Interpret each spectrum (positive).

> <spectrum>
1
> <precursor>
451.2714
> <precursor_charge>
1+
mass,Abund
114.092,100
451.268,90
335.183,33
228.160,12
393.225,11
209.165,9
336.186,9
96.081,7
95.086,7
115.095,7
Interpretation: By mass alone: 114.092 C6H12NO+, 96.081 C6H10N+, 95.086 C7H11+. Eluted at 3.6 min.

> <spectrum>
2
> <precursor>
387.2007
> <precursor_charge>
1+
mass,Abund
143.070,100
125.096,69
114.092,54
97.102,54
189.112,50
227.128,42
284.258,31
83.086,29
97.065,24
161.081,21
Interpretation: By mass alone: 125.096 C8H13O+, 114.092 C6H12NO+, 97.102 C7H13+, 97.065 C6H9O+, 83.086 C6H11+. Eluted at 3.6 min.

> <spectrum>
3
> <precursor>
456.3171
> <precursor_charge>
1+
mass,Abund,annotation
114.092,100,
131.070,82,C6H11O3+
285.221,17,
117.091,16,C6H13O2+
149.096,12,C10H13O+
228.160,12,C12H22NO3+
107.086,11,C8H11+
103.076,11,C5H11O2+
125.096,11,C8H13O+
99.045,11,C5H7O2+
Interpretation: Composition C21H46NO9+; not identified further. Likely class: Organooxygen compounds. This scan alone may not settle the call. Eluted at 3.6 min.

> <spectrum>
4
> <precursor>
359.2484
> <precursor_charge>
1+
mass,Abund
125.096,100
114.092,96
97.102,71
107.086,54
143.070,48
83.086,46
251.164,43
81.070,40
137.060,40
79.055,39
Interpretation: By mass alone: 125.096 C8H13O+, 114.092 C6H12NO+, 107.086 C8H11+, 97.102 C7H13+, 83.086 C6H11+, 81.070 C6H9+, 79.055 C6H7+. Eluted at 3.6 min.

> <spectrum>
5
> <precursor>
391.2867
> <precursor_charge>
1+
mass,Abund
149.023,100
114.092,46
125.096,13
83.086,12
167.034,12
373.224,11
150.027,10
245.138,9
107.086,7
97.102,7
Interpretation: By mass alone: 114.092 C6H12NO+, 107.086 C8H11+, 97.102 C7H13+, 83.086 C6H11+. Eluted at 3.6 min.

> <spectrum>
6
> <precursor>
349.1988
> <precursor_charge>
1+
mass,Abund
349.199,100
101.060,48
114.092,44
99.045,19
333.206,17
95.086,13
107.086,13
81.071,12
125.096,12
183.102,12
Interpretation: By mass alone: 114.092 C6H12NO+, 107.086 C8H11+, 101.060 C5H9O2+, 99.045 C5H7O2+, 95.086 C7H11+, 81.071 C6H9+. Eluted at 3.7 min.

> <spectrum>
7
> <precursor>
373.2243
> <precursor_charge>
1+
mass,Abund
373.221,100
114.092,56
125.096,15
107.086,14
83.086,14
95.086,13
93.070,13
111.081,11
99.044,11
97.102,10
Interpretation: By mass alone: 125.096 C8H13O+, 114.092 C6H12NO+, 111.081 C7H11O+, 107.086 C8H11+, 99.044 C5H7O2+, 97.102 C7H13+, 95.086 C7H11+, 93.070 C7H9+, 83.086 C6H11+. Eluted at 3.7 min.

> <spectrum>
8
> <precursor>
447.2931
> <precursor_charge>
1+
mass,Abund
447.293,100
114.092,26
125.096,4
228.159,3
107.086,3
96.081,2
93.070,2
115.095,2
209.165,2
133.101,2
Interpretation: Composition C21H44NaO8+; not identified further. This ion alone may not settle the call. Eluted at 3.7 min.

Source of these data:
Source given for the study: environmental samples
Mass spectrometer: Q Exactive
Study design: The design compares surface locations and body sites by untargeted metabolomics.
Preparation in this study: Swab extracts analysed by LC-MS/MS on a Q Exactive.
Run details: material: car surface swab
Project: MS Human habitat Group 3
MassIVE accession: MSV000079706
